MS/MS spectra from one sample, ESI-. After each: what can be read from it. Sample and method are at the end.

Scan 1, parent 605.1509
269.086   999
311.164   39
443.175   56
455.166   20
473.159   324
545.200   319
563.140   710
Composition C28H29O15-; not identified further. This scan alone may not settle the call. Elutes at 51.5 min. Collision energy 35.

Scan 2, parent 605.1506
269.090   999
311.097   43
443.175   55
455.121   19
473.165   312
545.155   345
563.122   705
Best ion formula, uncertain: C28H29O15-. This scan alone may not settle the call. Elutes at 50.9 min. Collision energy 35.

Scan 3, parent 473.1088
268.019   338
269.050   999 "C8H13O10-"
270.081   21
283.220   11
311.174   77
413.138   269
Best ion formula, uncertain: C23H21O11-. Confidence 0.64. Elutes at 51.0 min. Collision energy 35.

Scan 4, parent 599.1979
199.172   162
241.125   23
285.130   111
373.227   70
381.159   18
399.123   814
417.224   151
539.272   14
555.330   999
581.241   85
Best ion formula, uncertain: C27H35O15-. This scan alone may not settle the call. Some main peaks are unassigned, so the spectrum may be mixed. Elutes at 51.8 min. Collision energy 35.

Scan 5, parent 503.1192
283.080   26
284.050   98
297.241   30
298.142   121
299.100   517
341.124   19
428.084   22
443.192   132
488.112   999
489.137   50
Best ion formula, uncertain: C24H23O12-. May be an in-source fragment. Some main peaks are unassigned, so the spectrum may be mixed. Elutes at 51.8 min. Collision energy 35.

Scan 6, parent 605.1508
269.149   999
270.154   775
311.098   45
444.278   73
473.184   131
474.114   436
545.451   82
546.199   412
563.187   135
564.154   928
Best ion formula, uncertain: C28H29O15-. This scan alone may not settle the call. Some main peaks are unassigned, so the spectrum may be mixed. Elutes at 50.8 min. Collision energy 35.

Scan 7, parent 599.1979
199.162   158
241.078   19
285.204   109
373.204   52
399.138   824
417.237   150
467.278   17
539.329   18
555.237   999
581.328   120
Best ion formula, uncertain: C27H35O15-. This scan alone may not settle the call. Some main peaks are unassigned, so the spectrum may be mixed. Elutes at 51.8 min. Collision energy 35.

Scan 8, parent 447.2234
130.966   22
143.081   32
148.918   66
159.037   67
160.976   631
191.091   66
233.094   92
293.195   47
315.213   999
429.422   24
Best ion formula, uncertain: C21H35O10-. Another ion of the same compound would help confirm this. Some main peaks are unassigned, so the spectrum may be mixed. Elutes at 51.9 min. Collision energy 35.

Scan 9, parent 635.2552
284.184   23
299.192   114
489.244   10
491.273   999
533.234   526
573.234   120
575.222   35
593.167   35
Ranked ion formulas (unconfirmed): C36H38F3N2O3S- (score 0.31, explains 94%); C39H37F2N2O2S- (score 0.28, explains 94%). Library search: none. Elutes at 51.2 min. Collision energy 35.

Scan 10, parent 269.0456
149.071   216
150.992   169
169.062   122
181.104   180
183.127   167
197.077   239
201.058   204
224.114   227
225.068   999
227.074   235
Best ion formula, uncertain: C15H9O5-. This scan alone may not settle the call. Elutes at 51.0 min. Collision energy 35.

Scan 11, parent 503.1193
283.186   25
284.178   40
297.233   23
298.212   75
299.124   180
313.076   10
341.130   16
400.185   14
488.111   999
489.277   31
Best ion formula, uncertain: C24H23O12-. This scan alone may not settle the call. Some main peaks are unassigned, so the spectrum may be mixed. Elutes at 51.1 min. Collision energy 35.

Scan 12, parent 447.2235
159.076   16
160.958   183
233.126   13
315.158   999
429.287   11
Best ion formula, uncertain: C21H35O10-. This scan alone may not settle the call. Elutes at 50.9 min. Collision energy 35.

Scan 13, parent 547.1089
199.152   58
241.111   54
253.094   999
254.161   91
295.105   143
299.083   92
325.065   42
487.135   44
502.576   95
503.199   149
Best ion formula, uncertain: C25H23O14-. This scan alone may not settle the call. Elutes at 51.4 min. Collision energy 35.

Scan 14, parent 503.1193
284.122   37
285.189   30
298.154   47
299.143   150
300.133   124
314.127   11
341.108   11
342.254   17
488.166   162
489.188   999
Best ion formula, uncertain: C24H23O12-. This scan alone may not settle the call. Some main peaks are unassigned, so the spectrum may be mixed. Elutes at 51.3 min. Collision energy 35.

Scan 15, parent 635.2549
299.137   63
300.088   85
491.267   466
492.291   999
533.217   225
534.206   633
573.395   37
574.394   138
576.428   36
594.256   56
Ranked ion formulas (unconfirmed): C36H38F3N2O3S- (score 0.36, explains 79%). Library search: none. Elutes at 51.3 min. Collision energy 35.

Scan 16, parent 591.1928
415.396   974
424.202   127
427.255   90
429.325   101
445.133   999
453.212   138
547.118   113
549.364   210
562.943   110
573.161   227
Best ion formula, uncertain: C25H35O16-. Some main peaks are unassigned, so the spectrum may be mixed. Elutes at 51.6 min. Collision energy 35.

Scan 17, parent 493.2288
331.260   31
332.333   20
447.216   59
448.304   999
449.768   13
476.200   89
Best ion formula, uncertain: C22H37O12-. This scan alone may not settle the call. Some main peaks are unassigned, so the spectrum may be mixed. Elutes at 52.0 min. Collision energy 35.

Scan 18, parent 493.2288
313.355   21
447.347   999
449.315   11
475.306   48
Best ion formula, uncertain: C22H37O12-. Another ion of the same compound would help confirm this. Some main peaks are unassigned, so the spectrum may be mixed. Elutes at 50.9 min. Collision energy 35.

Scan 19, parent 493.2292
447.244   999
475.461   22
Best ion formula, uncertain: C22H37O12-. Another ion of the same compound would help confirm this. Some main peaks are unassigned, so the spectrum may be mixed. Elutes at 50.8 min. Collision energy 35.

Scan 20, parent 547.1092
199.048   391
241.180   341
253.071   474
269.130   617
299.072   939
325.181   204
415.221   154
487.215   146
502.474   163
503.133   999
Best ion formula, uncertain: C25H23O14-. This scan alone may not settle the call. Some main peaks are unassigned, so the spectrum may be mixed. Elutes at 51.9 min. Collision energy 35.

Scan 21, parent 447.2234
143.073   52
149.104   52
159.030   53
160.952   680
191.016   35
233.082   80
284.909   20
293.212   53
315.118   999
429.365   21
Best ion formula, uncertain: C21H35O10-. Another ion of the same compound would help confirm this. Some main peaks are unassigned, so the spectrum may be mixed. Elutes at 52.0 min. Collision energy 35.

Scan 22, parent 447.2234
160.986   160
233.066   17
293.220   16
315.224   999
Best ion formula, uncertain: C21H35O10-. This scan alone may not settle the call. Some main peaks are unassigned, so the spectrum may be mixed. Elutes at 51.0 min. Collision energy 35.

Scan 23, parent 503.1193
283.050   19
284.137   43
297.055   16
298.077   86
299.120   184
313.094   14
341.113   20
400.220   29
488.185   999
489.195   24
Best ion formula, uncertain: C24H23O12-. This scan alone may not settle the call. Some main peaks are unassigned, so the spectrum may be mixed. Elutes at 51.1 min. Collision energy 35.

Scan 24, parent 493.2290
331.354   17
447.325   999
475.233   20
Best ion formula, uncertain: C22H37O12-. This scan alone may not settle the call. Some main peaks are unassigned, so the spectrum may be mixed. Elutes at 52.0 min. Collision energy 35.

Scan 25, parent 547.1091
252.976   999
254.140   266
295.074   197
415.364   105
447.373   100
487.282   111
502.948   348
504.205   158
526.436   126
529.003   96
Best ion formula, uncertain: C25H23O14-. This scan alone may not settle the call. Some main peaks are unassigned, so the spectrum may be mixed. Elutes at 51.4 min. Collision energy 35.

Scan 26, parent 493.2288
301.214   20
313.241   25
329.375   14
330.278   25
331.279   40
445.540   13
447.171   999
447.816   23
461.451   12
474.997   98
Best ion formula, uncertain: C22H37O12-. This scan alone may not settle the call. Some main peaks are unassigned, so the spectrum may be mixed. Elutes at 52.0 min. Collision energy 35.

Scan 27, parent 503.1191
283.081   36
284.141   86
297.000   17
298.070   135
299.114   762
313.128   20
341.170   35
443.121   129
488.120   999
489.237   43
Best ion formula, uncertain: C24H23O12-. This scan alone may not settle the call. Elutes at 51.7 min. Collision energy 35.

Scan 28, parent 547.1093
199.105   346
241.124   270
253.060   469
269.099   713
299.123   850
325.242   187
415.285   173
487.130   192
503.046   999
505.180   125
Best ion formula, uncertain: C25H23O14-. This scan alone may not settle the call. Some main peaks are unassigned, so the spectrum may be mixed. Elutes at 51.9 min. Collision energy 35.

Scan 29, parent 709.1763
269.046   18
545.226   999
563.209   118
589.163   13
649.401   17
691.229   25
Ranked ion formulas (unconfirmed): C39H35O9P2- (score 0.18, explains 85%). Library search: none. Elutes at 51.0 min. Collision energy 35.

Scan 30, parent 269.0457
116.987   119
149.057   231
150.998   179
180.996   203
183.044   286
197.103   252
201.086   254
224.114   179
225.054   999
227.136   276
Best ion formula, uncertain: C15H9O5-. Elutes at 51.1 min. Collision energy 35.

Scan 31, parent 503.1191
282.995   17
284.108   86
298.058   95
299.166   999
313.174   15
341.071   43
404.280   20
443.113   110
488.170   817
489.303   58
Best ion formula, uncertain: C24H23O12-. This scan alone may not settle the call. Elutes at 51.7 min. Collision energy 35.

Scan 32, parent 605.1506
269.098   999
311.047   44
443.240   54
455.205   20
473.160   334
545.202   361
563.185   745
Best ion formula, uncertain: C28H29O15-. This scan alone may not settle the call. Some main peaks are unassigned, so the spectrum may be mixed. Elutes at 50.9 min. Collision energy 35.

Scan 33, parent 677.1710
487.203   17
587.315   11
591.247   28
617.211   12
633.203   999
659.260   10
Ranked ion formulas (unconfirmed): C39H28F3N2O4S- (score 0.21, explains 70%). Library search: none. Elutes at 51.8 min. Collision energy 35.

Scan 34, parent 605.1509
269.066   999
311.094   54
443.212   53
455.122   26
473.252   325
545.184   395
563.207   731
Composition C28H29O15-; not identified further. Some main peaks are unassigned, so the spectrum may be mixed. Elutes at 51.5 min. Collision energy 35.

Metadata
Listed for the study as a whole: Petroselinum crispum, blank sample
Mass spectrometer: LTQ-FT (Thermo Fisher Scientific)
Sample metadata: cultivar: Paramount; treatment: greenhouse grown; organism: Petroselinum crispum; tissue: shoot
Data set: LC-MS analysis of parsley
